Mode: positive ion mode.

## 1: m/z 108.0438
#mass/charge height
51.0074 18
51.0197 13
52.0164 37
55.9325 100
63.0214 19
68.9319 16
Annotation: Ion formula C6H6NO+; adduct and structure open. This scan alone may not settle the call. Much of the strong signal is not assigned to this ion. RT = 21 s

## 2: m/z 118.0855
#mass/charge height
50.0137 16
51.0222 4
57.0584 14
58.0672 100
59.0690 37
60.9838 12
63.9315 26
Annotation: Ion formula C5H12NO2+; adduct and structure open. This scan alone may not settle the call. Much of the strong signal is not assigned to this ion. RT = 17 s

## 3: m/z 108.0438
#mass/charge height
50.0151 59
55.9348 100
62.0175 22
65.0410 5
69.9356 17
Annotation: Ion formula probably C6H6NO+. Much of the strong signal is not assigned to this ion. RT = 23 s

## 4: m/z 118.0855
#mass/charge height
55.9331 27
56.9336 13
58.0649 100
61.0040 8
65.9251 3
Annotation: Ion formula C5H12NO2+; adduct and structure open. This scan alone may not settle the call. Confidence 0.98. RT = 13 s.
Peaks:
  58.0649: C3H8N+

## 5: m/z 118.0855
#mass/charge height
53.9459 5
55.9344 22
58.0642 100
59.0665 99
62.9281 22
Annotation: Ion formula C5H12NO2+; adduct and structure open. Much of the strong signal is not assigned to this ion. RT = 8 s

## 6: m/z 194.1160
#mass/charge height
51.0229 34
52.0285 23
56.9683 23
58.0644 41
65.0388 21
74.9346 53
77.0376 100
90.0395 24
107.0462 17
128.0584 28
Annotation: C11H16NO2+; most likely C11H15NO2 as [M+H]+. No structure assigned. Confidence 0.75. RT = 10 s.
Peaks:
  77.0376: C6H5+
  65.0388: C5H5+
  58.0644: C3H8N+
  51.0229: C4H3+
Chance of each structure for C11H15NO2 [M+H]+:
  1,3-Benzodioxolylbutanamine, CCC(N)Cc1ccc2c(c1)OCO2, p=5%
  3,4-Methylenedioxy-N-methylamphetamine (MDMA), CNC(C)Cc1ccc2c(c1)OCO2, p=4%
  3-amino-1-phenoxypentan-2-one, CCC(N)C(=O)COc1ccccc1, p=4%
  other, p=87%

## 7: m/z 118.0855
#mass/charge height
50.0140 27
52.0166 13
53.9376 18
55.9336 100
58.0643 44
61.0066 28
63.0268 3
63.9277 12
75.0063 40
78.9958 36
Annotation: Ion formula probably C5H12NO2+. Much of the strong signal is not assigned to this ion. RT = 20 s

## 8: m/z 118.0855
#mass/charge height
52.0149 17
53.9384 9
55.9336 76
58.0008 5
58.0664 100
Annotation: Ion formula probably C5H12NO2+. Confidence 0.89. RT = 12 s.
Peaks:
  58.0664: C3H8N+

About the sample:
Organism: Antarctic bacteria
Mass spectrometer: Agilent QTOF
Treatment: lipopolysaccharide (LPS)
Medium: IMA
Study: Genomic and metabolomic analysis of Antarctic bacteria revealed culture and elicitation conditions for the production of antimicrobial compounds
